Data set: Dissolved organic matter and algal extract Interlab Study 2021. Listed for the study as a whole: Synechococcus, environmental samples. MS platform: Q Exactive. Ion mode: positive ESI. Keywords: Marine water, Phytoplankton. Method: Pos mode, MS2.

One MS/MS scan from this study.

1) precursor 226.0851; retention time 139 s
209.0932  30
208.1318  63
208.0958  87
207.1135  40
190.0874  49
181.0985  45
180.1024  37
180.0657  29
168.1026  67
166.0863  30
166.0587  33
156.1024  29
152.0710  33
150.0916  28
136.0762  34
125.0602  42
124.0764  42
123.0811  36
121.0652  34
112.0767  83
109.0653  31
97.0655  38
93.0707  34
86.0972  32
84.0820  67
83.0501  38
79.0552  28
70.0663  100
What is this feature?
Small ions: 112.0767 C6H10NO+, 97.0655 C6H9O+, 93.0707 C7H9+, 86.0972 C5H12N+, 84.0820 C5H10N+, 83.0501 C5H7O+, 79.0552 C6H7+, 70.0663 C4H8N+. Often a marker: 86.0972 (leucine or isoleucine immonium), 84.0820 (lysine or pipecolate immonium), 70.0663 (proline immonium); isomers are possible. No formula scored well. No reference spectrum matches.
